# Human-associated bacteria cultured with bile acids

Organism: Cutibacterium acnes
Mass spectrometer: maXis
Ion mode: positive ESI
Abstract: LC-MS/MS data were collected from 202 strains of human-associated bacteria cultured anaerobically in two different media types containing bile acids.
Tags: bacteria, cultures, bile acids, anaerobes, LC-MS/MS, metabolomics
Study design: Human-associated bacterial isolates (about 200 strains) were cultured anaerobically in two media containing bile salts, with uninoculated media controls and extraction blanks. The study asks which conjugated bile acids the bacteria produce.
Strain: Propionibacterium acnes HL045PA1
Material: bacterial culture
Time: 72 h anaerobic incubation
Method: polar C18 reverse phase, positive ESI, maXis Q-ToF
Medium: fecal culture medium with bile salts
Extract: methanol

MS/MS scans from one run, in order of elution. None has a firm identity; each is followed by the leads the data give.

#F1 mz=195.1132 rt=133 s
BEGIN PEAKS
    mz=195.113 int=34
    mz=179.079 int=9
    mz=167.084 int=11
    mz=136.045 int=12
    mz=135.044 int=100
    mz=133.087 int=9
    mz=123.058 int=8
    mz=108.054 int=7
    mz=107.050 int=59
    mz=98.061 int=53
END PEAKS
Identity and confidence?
Ion formula C10H15N2O2+; adduct and structure open. This scan alone may not settle the call.
Assigned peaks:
  195.113 C10H15N2O2+ (precursor)
  135.044 C8H7O2+ (loss of C2H8N2)
  107.050 C7H7O+ (loss of C3H8N2O)

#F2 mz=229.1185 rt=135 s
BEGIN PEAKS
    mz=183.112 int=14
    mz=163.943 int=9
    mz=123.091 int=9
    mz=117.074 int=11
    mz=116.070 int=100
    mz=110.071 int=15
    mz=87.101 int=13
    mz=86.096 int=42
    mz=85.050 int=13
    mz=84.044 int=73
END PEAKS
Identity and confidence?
Ion formula C10H17N2O4+; adduct and structure open. Class: Carboxylic acids and derivatives. This scan alone may not settle the call.
Assigned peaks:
  183.112 C9H15N2O2+ (loss of CH2O2)
  123.091 C7H11N2+
  116.070 C5H10NO2+
  86.096 C5H12N+
  84.044 C4H6NO+
Chance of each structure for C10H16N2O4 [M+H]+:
  Pyroglutamylvaline, CC(C)C(NC(=O)C1CCC(=O)N1)C(=O)O, p=0.12
  not listed, p=0.88

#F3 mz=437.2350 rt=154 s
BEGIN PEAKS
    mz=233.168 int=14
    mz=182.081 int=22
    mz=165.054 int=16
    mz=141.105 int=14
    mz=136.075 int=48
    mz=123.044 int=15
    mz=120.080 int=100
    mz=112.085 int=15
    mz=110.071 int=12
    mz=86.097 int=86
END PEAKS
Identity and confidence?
Small ions: 123.044 C7H7O2+, 120.080 C8H10N+, 110.071 C5H8N3+, 86.097 C5H12N+. Commonly read as 120.080 (phenylalanine immonium), 86.097 (leucine or isoleucine immonium), though other structures fit. No formula scored well. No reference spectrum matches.

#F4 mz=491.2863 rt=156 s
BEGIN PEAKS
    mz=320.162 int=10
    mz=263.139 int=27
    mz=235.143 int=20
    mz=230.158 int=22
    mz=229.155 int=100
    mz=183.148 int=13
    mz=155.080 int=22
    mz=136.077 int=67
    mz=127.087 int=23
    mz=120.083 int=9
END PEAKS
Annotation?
Tentative composition C25H39N4O6+.
Assigned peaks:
  263.139 C14H19N2O3+
  235.143 C13H19N2O2+
  229.155 C11H21N2O3+
  183.148 C10H19N2O+
  127.087 C6H11N2O+
Chance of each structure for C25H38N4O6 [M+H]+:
  tyrosyl-l-valyl-l-prolyl-l-leucine, CC(C)CC(NC(=O)C1CCCN1C(=O)C(NC(=O)C(N)Cc1ccc(O)cc1)C(C)C)C(=O)O, p=0.22
  CCC(C)C(NC(=O)C1CCCN1C(=O)C(NC(=O)C(N)Cc1ccc(O)cc1)C(C)C)C(=O)O (in silico), p=0.03
  not listed, p=0.75

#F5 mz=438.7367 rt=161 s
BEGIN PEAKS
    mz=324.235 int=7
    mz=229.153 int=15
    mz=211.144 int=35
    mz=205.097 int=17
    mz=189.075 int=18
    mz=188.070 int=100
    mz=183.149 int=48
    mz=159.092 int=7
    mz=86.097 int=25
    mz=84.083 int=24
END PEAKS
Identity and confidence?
Small ions: 159.092 C10H11N2+, 86.097 C5H12N+. Commonly read as 86.097 (leucine or isoleucine immonium), though other structures fit. No formula scored well. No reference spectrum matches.

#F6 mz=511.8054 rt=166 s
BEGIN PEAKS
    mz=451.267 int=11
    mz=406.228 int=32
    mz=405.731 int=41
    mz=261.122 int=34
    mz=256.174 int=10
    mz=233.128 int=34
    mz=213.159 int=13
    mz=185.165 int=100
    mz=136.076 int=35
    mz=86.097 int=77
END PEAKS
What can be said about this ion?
Small ions: 136.076 C8H10NO+, 86.097 C5H12N+. Commonly read as 136.076 (tyrosine immonium), 86.097 (leucine or isoleucine immonium), though other structures fit. No formula scored well. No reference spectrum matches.

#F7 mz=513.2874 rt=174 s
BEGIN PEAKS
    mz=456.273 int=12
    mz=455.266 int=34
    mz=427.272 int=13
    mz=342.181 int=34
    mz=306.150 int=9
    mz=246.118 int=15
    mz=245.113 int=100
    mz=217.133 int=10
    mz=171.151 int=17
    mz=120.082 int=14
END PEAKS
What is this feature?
Small ions: 120.082 C8H10N+. No formula scored well. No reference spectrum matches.

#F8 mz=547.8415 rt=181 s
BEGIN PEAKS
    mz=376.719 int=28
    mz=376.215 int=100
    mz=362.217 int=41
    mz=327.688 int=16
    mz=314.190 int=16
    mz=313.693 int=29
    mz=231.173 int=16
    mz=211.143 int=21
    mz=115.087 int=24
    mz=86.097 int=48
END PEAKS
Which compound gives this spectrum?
Small ions: 115.087 C5H11N2O+, 86.097 C5H12N+. Commonly read as 86.097 (leucine or isoleucine immonium), though other structures fit. No formula scored well. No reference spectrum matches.
